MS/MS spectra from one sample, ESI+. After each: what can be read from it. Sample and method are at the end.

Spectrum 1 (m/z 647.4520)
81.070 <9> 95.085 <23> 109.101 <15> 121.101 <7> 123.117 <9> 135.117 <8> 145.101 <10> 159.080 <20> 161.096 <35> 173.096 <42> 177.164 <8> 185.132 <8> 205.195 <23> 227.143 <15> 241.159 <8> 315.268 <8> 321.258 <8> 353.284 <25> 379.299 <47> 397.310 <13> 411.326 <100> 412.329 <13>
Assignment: Formula candidates: C38H63O8+, score 0.55. The first would be C38H62O8 as [M+H]+. Under C38H63O8+: peaks explained: 411.326 C28H43O2+, 397.310 C27H41O2+, 379.299 C27H39O+, 353.284 C25H37O+, 321.258 C24H33+, 315.268 C22H35O+, 241.159 C17H21O+, 227.143 C16H19O+, 205.195 C15H25+, 185.132 C14H17+, 177.164 C13H21+, 173.096 C12H13O+, 161.096 C11H13O+, 159.080 C11H11O+, 145.101 C11H13+, 135.117 C10H15+, 123.117 C9H15+, 121.101 C9H13+, 109.101 C8H13+, 95.085 C7H11+, 81.070 C6H9+. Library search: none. Retention time: 5.4 min.

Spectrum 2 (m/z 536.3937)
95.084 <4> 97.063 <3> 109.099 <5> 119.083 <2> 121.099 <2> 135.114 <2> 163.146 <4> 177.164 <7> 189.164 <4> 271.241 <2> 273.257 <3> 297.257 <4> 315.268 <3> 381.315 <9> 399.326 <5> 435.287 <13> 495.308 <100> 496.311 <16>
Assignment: Tentative composition C31H54NO6+. Another ion of the same compound would help confirm this. Some main peaks are unassigned, so the spectrum may be mixed. Retention time: 5.5 min.

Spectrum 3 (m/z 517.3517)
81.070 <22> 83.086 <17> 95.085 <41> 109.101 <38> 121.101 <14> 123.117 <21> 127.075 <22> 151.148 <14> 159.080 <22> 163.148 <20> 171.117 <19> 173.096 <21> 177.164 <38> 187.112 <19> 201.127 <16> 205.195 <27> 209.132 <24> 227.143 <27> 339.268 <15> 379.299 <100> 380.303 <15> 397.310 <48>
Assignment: Ion C31H49O6+, likely [M+H]+ of C31H48O6; structure open. Likely class: Prenol lipids. Retention time: 5.5 min.
Peak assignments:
- 397.310 = C27H41O2+
- 379.299 = C27H39O+
- 339.268 = C24H35O+
- 227.143 = C16H19O+
- 209.132 = C16H17+
- 205.195 = C15H25+
- 201.127 = C14H17O+
- 187.112 = C13H15O+
- 177.164 = C13H21+
- 173.096 = C12H13O+
- 171.117 = C13H15+
- 163.148 = C12H19+
- 159.080 = C11H11O+
- 151.148 = C11H19+
- 127.075 = C7H11O2+
- 123.117 = C9H15+
- 121.101 = C9H13+
- 109.101 = C8H13+
- 95.085 = C7H11+
- 83.086 = C6H11+
- 81.070 = C6H9+

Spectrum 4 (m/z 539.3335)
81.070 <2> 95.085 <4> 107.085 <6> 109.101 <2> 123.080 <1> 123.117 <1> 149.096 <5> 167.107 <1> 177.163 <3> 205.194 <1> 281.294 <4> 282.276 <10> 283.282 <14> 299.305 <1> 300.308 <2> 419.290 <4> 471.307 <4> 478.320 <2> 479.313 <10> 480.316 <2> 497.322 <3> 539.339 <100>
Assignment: Losses from the precursor: C2H4O2 to 479.313. By mass alone: 167.107 C10H15O2+, 149.096 C10H13O+, 123.117 C9H15+, 123.080 C8H11O+, 109.101 C8H13+, 107.085 C8H11+, 95.085 C7H11+, 81.070 C6H9+. Formula: undetermined. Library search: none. Retention time: 5.5 min.

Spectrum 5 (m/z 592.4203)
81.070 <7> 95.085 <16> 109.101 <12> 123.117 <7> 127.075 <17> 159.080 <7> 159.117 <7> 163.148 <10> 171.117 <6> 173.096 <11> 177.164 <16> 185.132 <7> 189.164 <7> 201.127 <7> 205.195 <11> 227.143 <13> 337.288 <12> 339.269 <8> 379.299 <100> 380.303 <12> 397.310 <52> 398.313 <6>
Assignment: Composition C34H58NO7+; not identified further. Another ion of the same compound would help confirm this. Retention time: 5.5 min.
Peak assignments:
- 397.310 = C27H41O2+
- 339.269 = C24H35O+
- 337.288 = C25H37+
- 227.143 = C16H19O+
- 205.195 = C15H25+
- 201.127 = C14H17O+
- 189.164 = C14H21+
- 185.132 = C14H17+
- 177.164 = C13H21+
- 173.096 = C12H13O+
- 171.117 = C13H15+
- 163.148 = C12H19+
- 159.117 = C12H15+
- 159.080 = C11H11O+
- 127.075 = C7H11O2+
- 123.117 = C9H15+
- 109.101 = C8H13+
- 95.085 = C7H11+
- 81.070 = C6H9+

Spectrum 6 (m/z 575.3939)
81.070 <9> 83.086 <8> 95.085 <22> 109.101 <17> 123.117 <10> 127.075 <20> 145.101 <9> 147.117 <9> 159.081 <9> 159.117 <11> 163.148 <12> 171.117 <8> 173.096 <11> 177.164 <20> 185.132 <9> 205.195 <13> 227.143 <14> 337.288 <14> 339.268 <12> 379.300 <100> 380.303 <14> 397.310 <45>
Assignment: Ion C34H55O7+, likely [M+H]+ of C34H54O7; structure open. Retention time: 5.5 min.
Peak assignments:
- 397.310 = C27H41O2+
- 379.300 = C27H39O+
- 339.268 = C24H35O+
- 337.288 = C25H37+
- 227.143 = C16H19O+
- 205.195 = C15H25+
- 185.132 = C14H17+
- 177.164 = C13H21+
- 173.096 = C12H13O+
- 171.117 = C13H15+
- 163.148 = C12H19+
- 159.117 = C12H15+
- 159.081 = C11H11O+
- 147.117 = C11H15+
- 145.101 = C11H13+
- 127.075 = C7H11O2+
- 123.117 = C9H15+
- 109.101 = C8H13+
- 95.085 = C7H11+
- 83.086 = C6H11+
- 81.070 = C6H9+

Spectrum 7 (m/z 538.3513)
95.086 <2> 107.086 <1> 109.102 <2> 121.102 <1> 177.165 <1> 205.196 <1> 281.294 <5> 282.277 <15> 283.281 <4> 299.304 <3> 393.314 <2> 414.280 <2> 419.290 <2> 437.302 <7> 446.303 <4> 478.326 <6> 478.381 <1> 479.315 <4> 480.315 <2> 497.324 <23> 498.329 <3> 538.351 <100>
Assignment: By mass alone: 121.102 C9H13+, 109.102 C8H13+, 95.086 C7H11+. Formula: undetermined. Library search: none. Retention time: 5.5 min.

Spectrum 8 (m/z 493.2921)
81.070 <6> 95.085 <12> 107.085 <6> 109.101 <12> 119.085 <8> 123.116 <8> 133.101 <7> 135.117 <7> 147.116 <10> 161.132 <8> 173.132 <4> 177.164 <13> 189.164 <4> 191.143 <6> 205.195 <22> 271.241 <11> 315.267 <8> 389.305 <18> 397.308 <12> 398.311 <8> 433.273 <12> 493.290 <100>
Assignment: Tentative composition C29H42NaO5+. Retention time: 5.6 min.
Peak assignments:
- 493.290 = precursor
- 389.305 = C25H41O3+
- 205.195 = C15H25+
- 191.143 = C13H19O+
- 189.164 = C14H21+
- 177.164 = C13H21+
- 173.132 = C13H17+
- 161.132 = C12H17+
- 147.116 = C11H15+
- 135.117 = C10H15+
- 133.101 = C10H13+
- 123.116 = C9H15+
- 119.085 = C9H11+
- 109.101 = C8H13+
- 107.085 = C8H11+
- 95.085 = C7H11+
- 81.070 = C6H9+

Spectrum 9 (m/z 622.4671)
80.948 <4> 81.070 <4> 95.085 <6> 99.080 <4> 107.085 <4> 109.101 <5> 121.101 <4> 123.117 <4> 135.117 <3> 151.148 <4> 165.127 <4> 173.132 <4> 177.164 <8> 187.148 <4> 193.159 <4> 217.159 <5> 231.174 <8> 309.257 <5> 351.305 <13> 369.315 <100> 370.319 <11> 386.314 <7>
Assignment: Ion C36H64NO7+, likely [M+NH4]+ of C36H60O7; structure open. Retention time: 5.6 min.
Peak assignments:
- 369.315 = C26H41O+
- 309.257 = C23H33+
- 231.174 = C16H23O+
- 217.159 = C15H21O+
- 193.159 = C13H21O+
- 177.164 = C13H21+
- 173.132 = C13H17+
- 165.127 = C11H17O+
- 121.101 = C9H13+
- 109.101 = C8H13+
- 107.085 = C8H11+
- 99.080 = C6H11O+
- 95.085 = C7H11+

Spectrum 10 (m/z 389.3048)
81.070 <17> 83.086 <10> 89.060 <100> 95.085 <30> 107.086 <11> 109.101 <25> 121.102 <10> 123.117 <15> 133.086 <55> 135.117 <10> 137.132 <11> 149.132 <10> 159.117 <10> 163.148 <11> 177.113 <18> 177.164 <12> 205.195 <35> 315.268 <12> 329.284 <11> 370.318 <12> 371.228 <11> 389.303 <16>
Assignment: Tentative composition C25H41O3+. Retention time: 5.6 min.
Peak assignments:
- 389.303 = precursor
- 329.284 = C23H37O+ (C2H4O2 lost)
- 315.268 = C22H35O+ (C3H6O2 lost)
- 205.195 = C15H25+
- 177.164 = C13H21+
- 163.148 = C12H19+
- 159.117 = C12H15+
- 149.132 = C11H17+
- 137.132 = C10H17+
- 135.117 = C10H15+
- 123.117 = C9H15+
- 121.102 = C9H13+
- 109.101 = C8H13+
- 107.086 = C8H11+
- 95.085 = C7H11+
- 83.086 = C6H11+
- 81.070 = C6H9+

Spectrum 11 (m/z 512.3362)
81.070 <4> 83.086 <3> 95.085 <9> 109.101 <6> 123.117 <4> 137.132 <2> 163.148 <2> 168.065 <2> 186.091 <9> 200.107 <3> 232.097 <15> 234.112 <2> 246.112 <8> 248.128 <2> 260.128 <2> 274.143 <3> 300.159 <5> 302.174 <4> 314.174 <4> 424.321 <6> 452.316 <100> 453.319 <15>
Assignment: Ion C31H46NO5+, likely [M+H]+ of C31H45NO5; structure open. Retention time: 5.6 min.
Peak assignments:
- 452.316 = C29H42NO3+ (C2H4O2 lost)
- 424.321 = C28H42NO2+ (C3H4O3 lost)
- 314.174 = C19H24NO3+
- 300.159 = C18H22NO3+
- 246.112 = C14H16NO3+
- 232.097 = C13H14NO3+
- 186.091 = C12H12NO+
- 109.101 = C8H13+
- 95.085 = C7H11+

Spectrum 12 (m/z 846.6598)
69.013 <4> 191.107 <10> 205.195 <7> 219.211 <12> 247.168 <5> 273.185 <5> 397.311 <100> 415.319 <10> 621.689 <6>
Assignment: Tentative composition C54H88NO6+. Another ion of the same compound would help confirm this. Retention time: 5.7 min.
Peak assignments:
- 415.319 = C27H43O3+
- 397.311 = C27H41O2+
- 273.185 = C18H25O2+
- 247.168 = C16H23O2+
- 219.211 = C16H27+
- 205.195 = C15H25+
- 191.107 = C12H15O2+

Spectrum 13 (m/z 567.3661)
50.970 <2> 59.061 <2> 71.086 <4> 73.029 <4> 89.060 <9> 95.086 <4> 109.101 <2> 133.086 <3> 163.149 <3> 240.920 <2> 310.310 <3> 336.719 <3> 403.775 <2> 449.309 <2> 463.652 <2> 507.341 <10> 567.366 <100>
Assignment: By mass alone: 163.149 C12H19+, 133.086 C6H13O3+, 109.101 C8H13+, 95.086 C7H11+, 89.060 C4H9O2+, 73.029 C3H5O2+, 71.086 C5H11+, 59.061 C2H7N2+. Often a marker: 133.086 (polyethylene glycol unit), 89.060 (polyethylene glycol unit); isomers are possible. Formula: undetermined. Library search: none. Retention time: 5.7 min.

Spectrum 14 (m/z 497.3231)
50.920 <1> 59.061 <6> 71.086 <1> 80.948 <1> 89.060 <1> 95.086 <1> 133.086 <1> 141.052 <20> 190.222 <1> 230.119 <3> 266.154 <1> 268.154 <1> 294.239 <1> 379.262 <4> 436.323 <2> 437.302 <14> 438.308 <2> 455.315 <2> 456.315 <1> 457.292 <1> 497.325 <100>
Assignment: Tentative composition C29H46NaO5+. Retention time: 5.7 min.
Peak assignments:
- 497.325 = precursor
- 457.292 = C26H42NaO5+ (C3H4 lost)
- 437.302 = C27H42NaO3+ (C2H4O2 lost)
- 141.052 = C5H10NaO3+
- 95.086 = C7H11+
- 71.086 = C5H11+

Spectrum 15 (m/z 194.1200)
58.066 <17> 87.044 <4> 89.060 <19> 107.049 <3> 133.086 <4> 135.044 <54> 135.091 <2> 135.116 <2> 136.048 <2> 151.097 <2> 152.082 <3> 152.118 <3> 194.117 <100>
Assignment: Ion C11H16NO2+, likely [M+H]+ of C11H15NO2; structure open. Retention time: 5.7 min.
Peak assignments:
- 194.117 = precursor
- 135.044 = C8H7O2+ (C3H9N lost)
- 107.049 = C7H7O+ (C4H9NO lost)
- 87.044 = C4H7O2+
- 58.066 = C3H8N+

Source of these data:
Source given for the study: environmental samples
Acquired on: Q Exactive
Preparation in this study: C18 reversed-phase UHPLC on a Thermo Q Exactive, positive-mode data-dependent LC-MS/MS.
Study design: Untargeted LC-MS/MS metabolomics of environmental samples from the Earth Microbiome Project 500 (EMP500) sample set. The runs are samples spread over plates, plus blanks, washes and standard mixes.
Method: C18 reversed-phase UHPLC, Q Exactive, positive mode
Title: EMP 500 Metabolomics
MassIVE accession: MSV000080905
